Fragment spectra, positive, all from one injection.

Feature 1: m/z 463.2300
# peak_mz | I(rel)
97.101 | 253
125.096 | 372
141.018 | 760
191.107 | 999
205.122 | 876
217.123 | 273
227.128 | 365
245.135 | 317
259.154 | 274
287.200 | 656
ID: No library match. Formula: undetermined. Precursor loses C6H8O6 to 287.200. Low-mass fragments fit 97.101 C7H13+. It comes off at 3.4 min.

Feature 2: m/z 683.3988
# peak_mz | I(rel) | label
95.086 | 335 | C7H11+
121.101 | 819 | C9H13+
126.055 | 570 | 
157.086 | 327 | C8H13O3+
167.107 | 999 | C10H15O2+
199.133 | 400 | C11H19O3+
204.087 | 427 | 
253.195 | 446 | C19H25+
271.206 | 369 | C19H27O+
453.337 | 311 | C30H45O3+
ID: Best ion formula, uncertain: C36H59O12+. Confidence 0.55. It comes off at 3.4 min.
Structure candidates for C36H58O12 [M+H]+, most likely first: Deacylgymnemic acid, CC1(C)CC2C3=CCC4C5(C)CCC(OC6OC(C(=O)O)C(O)C(O)C6O)C(C)(CO)C5CCC4(C)C3(C)CC(O)C2(CO)C(O)C1O 0.12; something else 0.88

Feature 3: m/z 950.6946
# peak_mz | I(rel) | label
159.116 | 45 | C12H15+
213.164 | 43 | C16H21+
253.196 | 40 | C19H25+
367.301 | 54 | C26H39O+
413.305 | 999 | C27H41O3+
414.308 | 228 | 
431.316 | 582 | C27H43O4+
432.319 | 135 | 
484.363 | 412 | C27H50NO6+
485.367 | 105 | 
ID: [2M+NH4]+ of C27H46O6; probably CC(CCCC(CO)C(=O)O)C1CCC2C3C(O)CC4CC(O)CCC4(C)C3CC(O)C12C or a near isomer. Likely class: Steroids and steroid derivatives. This ion alone may not settle the call. Confidence 0.70. It comes off at 3.5 min.

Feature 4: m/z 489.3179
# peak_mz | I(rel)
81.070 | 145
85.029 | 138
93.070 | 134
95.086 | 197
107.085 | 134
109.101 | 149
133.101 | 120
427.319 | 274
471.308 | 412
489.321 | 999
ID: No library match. Candidate ion formulas, none certain: C29H45O6+ 0.55; C24H45N2O8+ 0.43. If C29H45O6+: peaks explained: 471.308 C29H43O5+, 427.319 C28H43O3+, 133.101 C10H13+, 109.101 C8H13+, 107.085 C8H11+, 95.086 C7H11+, 93.070 C7H9+, 85.029 C4H5O2+, 81.070 C6H9+. Precursor loses H2O to 471.308. It comes off at 3.5 min.

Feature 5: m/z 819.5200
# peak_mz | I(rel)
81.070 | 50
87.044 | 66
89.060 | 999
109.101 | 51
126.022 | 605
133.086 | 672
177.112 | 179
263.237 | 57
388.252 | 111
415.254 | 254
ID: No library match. Formula: undetermined. Low-mass fragments fit 109.101 C8H13+, 89.060 C4H9O2+, 87.044 C4H7O2+. Possible markers: 89.060 (polyethylene glycol unit). It comes off at 3.5 min.

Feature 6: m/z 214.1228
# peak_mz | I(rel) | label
81.070 | 186 | C6H9+
83.086 | 100 | C6H11+
93.070 | 78 | C7H9+
95.086 | 76 | C7H11+
108.044 | 72 | C6H6NO+
109.052 | 102 | C6H7NO+•
123.117 | 456 | 
133.101 | 169 | C10H13+ loss of C4H3NO
187.133 | 254 | 
214.123 | 999 | C14H16NO+ precursor
ID: C14H16NO+; most likely C14H15NO as [M+H]+. No structure assigned. Confidence 1.00. It comes off at 3.5 min.

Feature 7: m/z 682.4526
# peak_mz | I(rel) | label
84.045 | 180 | C4H6NO+
126.055 | 799 | C6H8NO2+
127.058 | 43 | 
138.055 | 480 | C7H8NO2+
144.066 | 99 | C6H10NO3+
165.091 | 88 | C10H13O2+
168.066 | 190 | C8H10NO3+
186.076 | 201 | C8H12NO4+
204.087 | 999 | C8H14NO5+
205.090 | 74 | 
ID: Best ion formula, uncertain: C37H64NO10+. Likely class: Steroids and steroid derivatives. Confidence 0.74. It comes off at 3.6 min.

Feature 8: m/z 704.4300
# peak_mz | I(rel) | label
81.070 | 234 | C6H9+
89.060 | 297 | 
95.086 | 194 | C7H11+
107.086 | 210 | C8H11+
109.101 | 222 | C8H13+
126.022 | 422 | 
226.069 | 208 | C8H13NNaO5+
244.079 | 216 | C8H15NNaO6+
299.139 | 200 | 
704.436 | 999 | C37H63NNaO10+ precursor
ID: Best ion formula, uncertain: C37H63NNaO10+. This ion alone may not settle the call. Confidence 0.70. It comes off at 3.6 min.

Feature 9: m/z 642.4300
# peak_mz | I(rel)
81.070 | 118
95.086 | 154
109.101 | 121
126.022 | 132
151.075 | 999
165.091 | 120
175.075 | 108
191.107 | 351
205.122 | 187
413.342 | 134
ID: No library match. Formula: undetermined. Low-mass fragments fit 109.101 C8H13+, 95.086 C7H11+, 81.070 C6H9+. It comes off at 3.6 min.

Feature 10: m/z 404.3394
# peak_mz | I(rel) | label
67.055 | 468 | C5H7+
81.070 | 652 | C6H9+
93.070 | 445 | C7H9+
95.086 | 720 | C7H11+
107.085 | 479 | C8H11+
109.101 | 480 | C8H13+
121.101 | 438 | C9H13+
125.096 | 358 | C8H13O+
163.075 | 999 | C10H11O2+
277.217 | 334 | 
ID: Best ion formula, uncertain: C22H46NO5+. Confidence 0.77. It comes off at 3.6 min.

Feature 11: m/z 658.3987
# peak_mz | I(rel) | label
59.050 | 105 | C3H7O+
69.070 | 100 | C5H9+
81.070 | 130 | C6H9+
85.029 | 182 | C4H5O2+
95.086 | 168 | C7H11+
97.101 | 119 | C7H13+
109.101 | 103 | C8H13+
299.257 | 999 | C18H35O3+
300.261 | 159 | 
317.268 | 206 | C18H37O4+
ID: Best ion formula, uncertain: C30H60NO14+. It comes off at 3.7 min.

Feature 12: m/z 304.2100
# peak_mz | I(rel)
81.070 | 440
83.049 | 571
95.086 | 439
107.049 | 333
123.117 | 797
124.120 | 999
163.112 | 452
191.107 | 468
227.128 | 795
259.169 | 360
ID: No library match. Formula: undetermined. Low-mass fragments fit 123.117 C9H15+, 95.086 C7H11+, 81.070 C6H9+. It comes off at 3.7 min.

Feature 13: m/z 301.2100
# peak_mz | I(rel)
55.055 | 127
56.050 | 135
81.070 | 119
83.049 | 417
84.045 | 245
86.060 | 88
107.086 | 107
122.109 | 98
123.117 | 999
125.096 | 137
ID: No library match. Candidate ion formulas, none certain: C15H29N2O4+ 0.14. Low-mass fragments fit 86.060 C4H8NO+, 84.045 C4H6NO+, 81.070 C6H9+, 56.050 C3H6N+, 55.055 C4H7+. Possible markers: 84.045 (glutamate or glutamine fragment). It comes off at 3.7 min.

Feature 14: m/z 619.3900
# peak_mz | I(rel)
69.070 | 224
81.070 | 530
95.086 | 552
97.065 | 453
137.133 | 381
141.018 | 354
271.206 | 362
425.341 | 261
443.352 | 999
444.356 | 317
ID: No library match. Formula: undetermined. Low-mass fragments fit 137.133 C10H17+, 95.086 C7H11+, 81.070 C6H9+, 69.070 C5H9+. It comes off at 3.7 min.

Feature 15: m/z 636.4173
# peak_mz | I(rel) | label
81.070 | 360 | C6H9+
95.086 | 413 | C7H11+
97.065 | 248 | C6H9O+
126.022 | 270 | 
137.132 | 303 | C10H17+
165.091 | 610 | C10H13O2+
199.148 | 274 | C15H19+
425.341 | 280 | 
443.352 | 999 | 
444.355 | 316 | 
ID: Best ion formula, uncertain: C28H62NO14+. The call may need more than this one scan. Confidence 0.62. It comes off at 3.8 min.
Structure candidates for C28H58O14 [M+NH4]+, most likely first: COCCOCCOCCOCCOCCOCCOCCOCCOCCOCCOCCOCCOCCOC 0.26; something else 0.74

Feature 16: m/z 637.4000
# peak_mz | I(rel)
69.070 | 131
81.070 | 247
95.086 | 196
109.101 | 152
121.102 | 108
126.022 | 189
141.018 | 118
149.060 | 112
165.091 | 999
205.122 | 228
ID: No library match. Formula: undetermined. Low-mass fragments fit 121.102 C9H13+, 109.101 C8H13+, 95.086 C7H11+, 81.070 C6H9+, 69.070 C5H9+. It comes off at 3.8 min.

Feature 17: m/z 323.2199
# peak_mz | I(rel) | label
69.070 | 631 | C5H9+
81.070 | 881 | C6H9+
83.086 | 587 | C6H11+
93.070 | 676 | C7H9+
95.086 | 999 | C7H11+
97.101 | 562 | C7H13+
107.086 | 611 | C8H11+
109.101 | 558 | C8H13+
123.080 | 610 | C8H11O+
155.031 | 695 | 
ID: Best ion formula, uncertain: C19H31O4+. A better scan would help confirm this. Confidence 0.79. It comes off at 3.8 min.

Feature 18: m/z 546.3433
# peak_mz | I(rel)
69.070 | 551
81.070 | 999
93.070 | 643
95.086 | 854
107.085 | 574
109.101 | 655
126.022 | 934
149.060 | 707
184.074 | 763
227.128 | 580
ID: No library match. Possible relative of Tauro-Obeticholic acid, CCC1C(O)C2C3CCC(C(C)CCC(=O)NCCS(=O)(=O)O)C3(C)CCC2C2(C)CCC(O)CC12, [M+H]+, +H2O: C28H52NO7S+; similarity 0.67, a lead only. Formula: undetermined. Low-mass fragments fit 109.101 C8H13+, 107.085 C8H11+, 95.086 C7H11+, 93.070 C7H9+, 81.070 C6H9+, 69.070 C5H9+. It comes off at 3.9 min.

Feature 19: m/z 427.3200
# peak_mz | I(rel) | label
81.070 | 265 | C6H9+
83.061 | 238 | C4H7N2+
84.045 | 582 | C4H6NO+
93.070 | 297 | C7H9+
95.086 | 252 | C7H11+
102.055 | 432 | C4H8NO2+
129.066 | 999 | C5H9N2O2+
130.050 | 884 | C5H8NO3+
147.076 | 800 | C5H11N2O3+
299.257 | 397 | C18H35O3+
ID: C23H43N2O5+; most likely C23H42N2O5 as [M+H]+. No structure assigned. Confidence 0.90. It comes off at 3.9 min.

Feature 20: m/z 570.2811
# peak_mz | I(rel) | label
67.055 | 208 | C5H7+
79.054 | 187 | C6H7+
81.070 | 207 | C6H9+
88.039 | 999 | C3H6NO2+
91.054 | 221 | C7H7+
93.070 | 238 | C7H9+
98.984 | 350 | H4O4P+
106.050 | 555 | C3H8NO3+
131.085 | 181 | C10H11+
385.274 | 251 | 
ID: Tentatively the lipid LPS 22:6 (C28H44NO9P, [M+H]+). Confidence 0.58. It comes off at 3.9 min.

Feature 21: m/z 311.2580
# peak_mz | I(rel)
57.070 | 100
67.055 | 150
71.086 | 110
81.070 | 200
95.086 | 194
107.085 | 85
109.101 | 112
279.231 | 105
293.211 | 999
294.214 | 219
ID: Composition C19H35O3+; not identified further. Much of the strong signal is not assigned to this ion. It comes off at 4.0 min.

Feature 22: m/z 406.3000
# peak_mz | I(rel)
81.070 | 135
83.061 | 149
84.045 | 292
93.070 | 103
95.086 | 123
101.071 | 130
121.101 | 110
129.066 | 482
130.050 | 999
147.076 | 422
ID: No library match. Formula: undetermined. Low-mass fragments fit 130.050 C5H8NO3+, 129.066 C5H9N2O2+, 121.101 C9H13+, 101.071 C4H9N2O+, 95.086 C7H11+, 93.070 C7H9+, 84.045 C4H6NO+, 83.061 C4H7N2+, 81.070 C6H9+. Possible markers: 84.045 (glutamate or glutamine fragment). It comes off at 4.0 min.

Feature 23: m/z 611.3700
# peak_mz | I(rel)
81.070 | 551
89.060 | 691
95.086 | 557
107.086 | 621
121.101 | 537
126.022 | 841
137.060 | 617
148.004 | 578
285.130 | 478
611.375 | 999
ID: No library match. Formula: undetermined. Low-mass fragments fit 121.101 C9H13+, 107.086 C8H11+, 95.086 C7H11+, 89.060 C4H9O2+, 81.070 C6H9+. Possible markers: 89.060 (polyethylene glycol unit). It comes off at 4.0 min.

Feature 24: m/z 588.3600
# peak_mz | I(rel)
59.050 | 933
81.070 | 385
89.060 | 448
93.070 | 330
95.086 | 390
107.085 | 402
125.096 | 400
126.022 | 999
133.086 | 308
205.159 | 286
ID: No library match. Formula: undetermined. Low-mass fragments fit 107.085 C8H11+, 95.086 C7H11+, 93.070 C7H9+, 89.060 C4H9O2+, 81.070 C6H9+, 59.050 C3H7O+. Possible markers: 89.060 (polyethylene glycol unit). It comes off at 4.0 min.

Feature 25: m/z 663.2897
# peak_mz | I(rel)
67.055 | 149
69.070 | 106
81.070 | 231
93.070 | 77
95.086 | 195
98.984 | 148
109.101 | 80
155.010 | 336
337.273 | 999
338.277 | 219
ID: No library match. Formula: undetermined. Low-mass fragments fit 109.101 C8H13+, 95.086 C7H11+, 93.070 C7H9+, 81.070 C6H9+, 69.070 C5H9+, 67.055 C5H7+. It comes off at 4.0 min.

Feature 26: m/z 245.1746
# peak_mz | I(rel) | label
83.086 | 201 | C6H11+
97.101 | 800 | C7H13+
107.086 | 422 | C8H11+
121.101 | 225 | C9H13+
125.096 | 999 | C8H13O+
135.080 | 337 | 
139.112 | 261 | C9H15O+
153.091 | 340 | 
171.138 | 166 | C10H19O2+ (piece *CCCCCCCC(=O)OCC)
217.144 | 973 | C11H21O4+ loss of C2H4
ID: [M+H]+ of C13H24O4, probably Diethyl azelate, CCOC(=O)CCCCCCCC(=O)OCC. Confidence 0.79. It comes off at 4.0 min.
Structure candidates for C13H24O4 [M+H]+, most likely first: Diethyl azelate, CCOC(=O)CCCCCCCC(=O)OCC 0.79; something else 0.21

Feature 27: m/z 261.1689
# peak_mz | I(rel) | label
57.070 | 185 | C4H9+
61.029 | 146 | C2H5O2+
71.013 | 123 | C3H3O2+
89.023 | 395 | C3H5O3+
97.101 | 58 | C7H13+
103.039 | 999 | C4H7O3+
104.042 | 42 | 
125.096 | 90 | C8H13O+
145.086 | 85 | C7H13O3+
217.144 | 222 | C11H21O4+ loss of C2H4O
ID: C13H25O5+; most likely C13H24O5 as [M+H]+. No structure assigned. Confidence 0.81. It comes off at 4.0 min.

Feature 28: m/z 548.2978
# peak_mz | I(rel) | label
60.045 | 182 | C2H6NO+
67.055 | 230 | C5H7+
81.070 | 306 | C6H9+
88.039 | 999 | C3H6NO2+
93.070 | 209 | C7H9+
95.086 | 280 | C7H11+
98.984 | 242 | H4O4P+
106.050 | 611 | C3H8NO3+
289.252 | 203 | C20H33O+
363.290 | 652 | C23H39O3+
ID: C26H47NO9P+; most likely C26H46NO9P as [M+H]+. No structure assigned. Confidence 0.82. It comes off at 4.0 min.

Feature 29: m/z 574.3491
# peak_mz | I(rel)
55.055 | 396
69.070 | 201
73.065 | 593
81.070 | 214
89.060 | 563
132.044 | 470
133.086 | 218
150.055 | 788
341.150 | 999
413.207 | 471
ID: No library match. Candidate ion formulas, none certain: C29H53NO8P+ 0.28; C31H48N3O7+ 0.10. Low-mass fragments fit 89.060 C4H9O2+, 81.070 C6H9+, 69.070 C5H9+, 55.055 C4H7+. Possible markers: 89.060 (polyethylene glycol unit). It comes off at 4.1 min.

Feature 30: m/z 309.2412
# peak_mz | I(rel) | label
57.070 | 474 | C4H9+
67.055 | 499 | C5H7+
71.086 | 461 | C5H11+
81.070 | 554 | C6H9+
93.070 | 653 | C7H9+
95.086 | 542 | C7H11+
165.091 | 485 | C10H13O2+
179.107 | 463 | C11H15O2+
277.216 | 555 | C18H29O2+ loss of CH4O
291.195 | 999 | 
ID: Composition C19H33O3+; not identified further. Likely class: Fatty Acyls. Confidence 1.00. It comes off at 4.1 min.

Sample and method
Species: Homo sapiens
Instrument: Q Exactive
Study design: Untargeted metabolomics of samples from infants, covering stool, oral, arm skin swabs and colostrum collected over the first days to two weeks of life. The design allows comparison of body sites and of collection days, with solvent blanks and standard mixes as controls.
Sample metadata: method: C18 reverse phase, positive ESI, Q Exactive; extract: ethanol-water (9:1); time: day 8; material: feces
